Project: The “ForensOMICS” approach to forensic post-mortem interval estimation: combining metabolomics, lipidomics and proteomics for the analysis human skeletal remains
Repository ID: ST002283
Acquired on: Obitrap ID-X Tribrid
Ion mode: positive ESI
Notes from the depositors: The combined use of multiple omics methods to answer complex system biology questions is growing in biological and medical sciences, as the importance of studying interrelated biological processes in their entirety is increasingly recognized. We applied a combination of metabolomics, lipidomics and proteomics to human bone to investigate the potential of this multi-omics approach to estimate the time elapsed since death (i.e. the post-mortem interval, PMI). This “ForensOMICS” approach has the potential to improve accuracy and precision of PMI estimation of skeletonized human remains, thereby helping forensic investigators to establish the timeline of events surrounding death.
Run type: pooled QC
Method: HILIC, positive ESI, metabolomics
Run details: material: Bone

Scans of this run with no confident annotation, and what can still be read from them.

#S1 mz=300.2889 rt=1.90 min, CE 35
57.070; 54 = C4H9+
67.054; 63 = C5H7+
69.070; 97 = C5H9+
70.073; 41
74.096; 56 = C4H12N+
81.070; 70 = C6H9+
83.085; 92 = C6H11+
95.085; 53 = C7H11+
97.101; 62 = C7H13+
100.075; 100 = C5H10NO+
109.101; 58 = C8H13+
111.044; 48
163.111; 48
184.133; 40
209.117; 44
264.195; 40
264.240; 47
282.206; 74
ID: Best ion formula, uncertain: C18H38NO2+. Estimated probability 0.87.

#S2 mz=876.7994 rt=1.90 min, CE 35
95.085; 5 = C7H11+
97.101; 4 = C7H13+
117.091; 9 = C6H13O2+
131.070; 5 = C6H11O3+
133.085; 44
177.112; 26
221.138; 7
309.190; 7
313.309; 15 = C20H41O2+
357.336; 10 = C22H45O3+
575.503; 6 = C37H67O4+
577.517; 100 = C37H69O4+
603.533; 49 = C39H71O4+
859.634; 33
ID: Best ion formula, uncertain: C55H106NO6+. The spectrum may be mixed.

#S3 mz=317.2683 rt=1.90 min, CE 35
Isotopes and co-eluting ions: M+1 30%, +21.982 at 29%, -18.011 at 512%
69.070; 100 = C5H9+
81.070; 65 = C6H9+
83.085; 82 = C6H11+
93.070; 25 = C7H9+
95.085; 67 = C7H11+
97.101; 100 = C7H13+
107.085; 28 = C8H11+
109.101; 39 = C8H13+
111.117; 31 = C8H15+
119.085; 26 = C9H11+
121.101; 31 = C9H13+
123.117; 23 = C9H15+
133.101; 40 = C10H13+
147.117; 32 = C11H15+
161.132; 24 = C12H17+
179.143; 24
245.226; 65 = C18H29+ (loss of H8O4)
263.237; 67 = C18H31O+ (loss of 3 H2O)
ID: [M+H]+ of C18H36O4; probably 9,10-Dihydroxystearic acid, CCCCCCCCC(O)C(O)CCCCCCCC(=O)O or a near isomer. Class: Fatty Acyls. Estimated probability 0.82.

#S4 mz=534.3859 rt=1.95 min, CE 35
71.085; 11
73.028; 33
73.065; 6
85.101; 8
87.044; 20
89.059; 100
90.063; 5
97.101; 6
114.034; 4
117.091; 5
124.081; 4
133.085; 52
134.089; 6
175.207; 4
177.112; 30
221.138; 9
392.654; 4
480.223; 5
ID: Unknown. The spectrum may be mixed.

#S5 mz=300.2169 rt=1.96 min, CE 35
69.070; 36 = C5H9+
74.096; 41 = C4H12N+
81.070; 46 = C6H9+
89.059; 77
104.110; 26
111.044; 52 = C6H7O2+
133.086; 59
140.107; 28 = C8H14NO+
191.106; 49
193.903; 28
199.877; 27
223.793; 25
227.128; 33
246.229; 43
253.300; 26
282.206; 100 = C16H28NO3+ (loss of H2O)
283.175; 35
ID: Best ion formula, uncertain: C16H30NO4+. Estimated probability 0.89.

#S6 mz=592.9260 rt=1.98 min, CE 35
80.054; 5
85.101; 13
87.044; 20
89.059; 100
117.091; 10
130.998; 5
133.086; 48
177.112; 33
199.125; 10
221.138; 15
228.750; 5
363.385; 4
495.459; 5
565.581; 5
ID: Not annotated. The spectrum may be mixed.

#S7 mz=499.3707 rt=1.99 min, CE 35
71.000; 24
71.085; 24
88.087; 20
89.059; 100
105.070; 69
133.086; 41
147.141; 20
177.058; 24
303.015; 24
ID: Unknown.

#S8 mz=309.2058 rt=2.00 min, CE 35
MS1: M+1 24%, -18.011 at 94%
59.049; 59 = C3H7O+
67.054; 14 = C5H7+
79.054; 11 = C6H7+
81.033; 9 = C5H5O+
81.070; 53 = C6H9+
93.070; 12 = C7H9+
95.085; 12 = C7H11+
107.085; 11 = C8H11+
109.064; 45 = C7H9O+
119.085; 13 = C9H11+
121.101; 10 = C9H13+
123.080; 11 = C8H11O+
133.101; 12 = C10H13+
273.184; 31 = C18H25O2+ (loss of 2 H2O)
273.204; 29
291.195; 23 = C18H27O3+ (loss of H2O)
291.214; 100
309.204; 13 = C18H29O4+ precursor
ID: The ion is C18H29O4+. Estimated probability 1.00.

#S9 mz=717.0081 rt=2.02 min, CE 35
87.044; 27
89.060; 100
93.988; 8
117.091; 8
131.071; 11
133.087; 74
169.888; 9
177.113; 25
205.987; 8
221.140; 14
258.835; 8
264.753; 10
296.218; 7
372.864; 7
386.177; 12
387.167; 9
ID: Reads as multiply charged ion. Another ion of the same compound would help confirm this. Estimated probability 0.90.

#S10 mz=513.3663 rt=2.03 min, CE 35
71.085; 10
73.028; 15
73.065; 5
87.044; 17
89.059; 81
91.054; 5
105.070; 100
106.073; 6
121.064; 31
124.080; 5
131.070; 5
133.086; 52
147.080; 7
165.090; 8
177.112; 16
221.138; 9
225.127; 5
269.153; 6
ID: Tentative formulas, best first: C24H54N2O7P+ 0.20. The spectrum may be mixed.

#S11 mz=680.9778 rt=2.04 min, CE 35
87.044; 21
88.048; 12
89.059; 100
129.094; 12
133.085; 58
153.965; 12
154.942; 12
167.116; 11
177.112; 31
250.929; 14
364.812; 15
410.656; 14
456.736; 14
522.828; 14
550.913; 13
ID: No annotation. The spectrum may be mixed.

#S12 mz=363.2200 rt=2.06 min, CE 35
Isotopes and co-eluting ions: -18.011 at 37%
67.054; 5 = C5H7+
69.070; 6 = C5H9+
71.085; 37 = C5H11+
73.028; 73 = C3H5O2+
81.070; 6 = C6H9+
83.085; 5 = C6H11+
85.101; 24 = C6H13+
93.070; 5 = C7H9+
95.085; 5 = C7H11+
105.000; 100 = C3H5O2S+
133.101; 5 = C10H13+
177.021; 16 = C6H9O4S+
195.032; 4 = C6H11O5S+
327.232; 6
345.243; 5
ID: Best ion formula, uncertain: C18H35O5S+. A better scan would help confirm this. Estimated probability 0.78.
Candidates for C18H34O5S [M+H]+, with the chance of each: CCCCCCCCCCCCOC(=O)CCS(=O)CCC(=O)O (in silico): 12%; not listed: 88%

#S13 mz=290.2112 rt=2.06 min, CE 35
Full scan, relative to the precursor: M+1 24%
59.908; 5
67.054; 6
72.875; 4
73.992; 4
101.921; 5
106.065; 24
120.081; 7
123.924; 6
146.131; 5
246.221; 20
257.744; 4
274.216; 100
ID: The ion is C18H28NO2+.

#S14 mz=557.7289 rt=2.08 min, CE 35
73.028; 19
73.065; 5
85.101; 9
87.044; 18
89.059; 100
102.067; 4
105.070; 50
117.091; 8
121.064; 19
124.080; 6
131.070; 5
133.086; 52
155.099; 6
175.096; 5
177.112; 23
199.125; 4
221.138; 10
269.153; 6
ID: No annotation. The spectrum may be mixed.

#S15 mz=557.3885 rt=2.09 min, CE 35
73.028; 15 = C3H5O2+
73.064; 9 = C4H9O+
80.054; 8
85.101; 15 = C6H13+
87.044; 24 = C4H7O2+
89.059; 100 = C4H9O2+
90.063; 7
103.039; 8 = C4H7O3+
105.069; 72 = C8H9+
117.091; 11 = C6H13O2+
121.064; 27 = C8H9O+
124.080; 7
133.085; 58 = C6H13O3+
147.080; 6 = C10H11O+
177.112; 19 = C8H17O4+
221.138; 12 = C10H21O5+
246.866; 6
416.288; 7
ID: Best ion formula, uncertain: C27H57O11+. The call may need more than this one scan. Estimated probability 0.81. The spectrum may be mixed.

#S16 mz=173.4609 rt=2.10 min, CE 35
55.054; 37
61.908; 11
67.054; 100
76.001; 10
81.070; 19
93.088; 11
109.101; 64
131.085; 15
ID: Unassigned.

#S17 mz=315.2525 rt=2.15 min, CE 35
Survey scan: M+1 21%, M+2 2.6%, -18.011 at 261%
67.054; 75 = C5H7+
69.070; 20 = C5H9+
79.054; 16 = C6H7+
81.070; 93 = C6H9+
85.101; 22 = C6H13+
93.069; 24 = C7H9+
95.085; 84 = C7H11+
107.085; 14 = C8H11+
109.101; 28 = C8H13+
113.096; 19 = C7H13O+
121.101; 20 = C9H13+
123.116; 20 = C9H15+
133.101; 17 = C10H13+
137.132; 20 = C10H17+
149.132; 21 = C11H17+
243.210; 14 = C18H27+ (loss of H8O4)
261.221; 23 = C18H29O+ (loss of 3 H2O)
279.231; 100 = C18H31O2+ (loss of 2 H2O)
ID: Ion C18H35O4+, likely [M+H]+ of C18H34O4; structure open. Estimated probability 0.93.

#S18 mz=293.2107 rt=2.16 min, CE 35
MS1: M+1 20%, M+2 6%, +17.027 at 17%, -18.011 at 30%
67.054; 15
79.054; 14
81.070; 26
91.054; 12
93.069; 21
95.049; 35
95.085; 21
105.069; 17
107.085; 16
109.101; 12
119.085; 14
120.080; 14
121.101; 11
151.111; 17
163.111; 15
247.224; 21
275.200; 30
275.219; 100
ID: Neutral losses: H2O to 275.200.

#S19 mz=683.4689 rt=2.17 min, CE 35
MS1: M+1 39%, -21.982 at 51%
353.229; 100 = C18H34NaO5+
ID: Tentatively the lipid FA 18:1;O3 (C18H34O5, [2M+Na]+). Another ion of the same compound would help confirm this. Estimated probability 0.59.

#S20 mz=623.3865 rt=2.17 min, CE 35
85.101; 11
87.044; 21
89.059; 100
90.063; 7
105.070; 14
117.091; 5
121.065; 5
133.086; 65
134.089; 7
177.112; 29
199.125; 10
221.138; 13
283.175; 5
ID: No annotation. The spectrum may be mixed.

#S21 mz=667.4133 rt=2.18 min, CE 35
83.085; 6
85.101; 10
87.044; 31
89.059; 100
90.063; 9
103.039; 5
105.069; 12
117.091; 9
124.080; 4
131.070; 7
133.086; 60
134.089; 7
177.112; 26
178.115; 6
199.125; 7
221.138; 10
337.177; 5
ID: No confident match or formula. The spectrum may be mixed.

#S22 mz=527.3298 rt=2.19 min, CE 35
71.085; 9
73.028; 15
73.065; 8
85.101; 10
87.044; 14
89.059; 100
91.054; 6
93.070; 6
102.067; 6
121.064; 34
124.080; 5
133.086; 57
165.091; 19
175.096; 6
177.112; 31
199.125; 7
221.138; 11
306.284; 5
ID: Not annotated. The spectrum may be mixed.

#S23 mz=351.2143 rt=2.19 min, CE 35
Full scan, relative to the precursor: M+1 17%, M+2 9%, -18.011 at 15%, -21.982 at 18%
81.070; 2 = C6H9+
83.049; 1 = C5H7O+
87.044; 1 = C4H7O2+
91.054; 1 = C7H7+
93.070; 2 = C7H9+
105.070; 1 = C8H9+
107.049; 2 = C7H7O+
121.064; 1 = C8H9O+
151.111; 1 = C10H15O+
165.102; 1
203.142; 1
296.142; 1
297.186; 1
306.206; 1
315.195; 1
333.203; 4 = C18H30NaO4+ (loss of H2O)
341.329; 1
351.214; 100 = C18H32NaO5+ precursor
ID: Best ion formula, uncertain: C18H32NaO5+. Another ion of the same compound would help confirm this. Estimated probability 0.75.

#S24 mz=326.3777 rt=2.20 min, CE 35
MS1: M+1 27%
71.085; 1 = C5H11+
85.101; 1 = C6H13+
184.206; 1 = C12H26N+
186.221; 11 = C12H28N+
326.377; 100 = C22H48N+ precursor
ID: Tentatively Didecyl-dimethylammonium, CCCCCCCCCC[N+](C)(C)CCCCCCCCCC or a related isomer (C22H48N, [M]+). Estimated probability 0.60.
Candidates for C22H48N [M]+, with the chance of each: Didecyl-dimethylammonium, CCCCCCCCCC[N+](C)(C)CCCCCCCCCC: 60%; not listed: 40%

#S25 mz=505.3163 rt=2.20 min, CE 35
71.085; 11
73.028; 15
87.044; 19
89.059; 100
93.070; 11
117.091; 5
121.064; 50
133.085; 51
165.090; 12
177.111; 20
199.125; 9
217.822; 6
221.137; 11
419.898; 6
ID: Tentative formulas, best first: C29H45O7+ 0.27. The spectrum may be mixed.
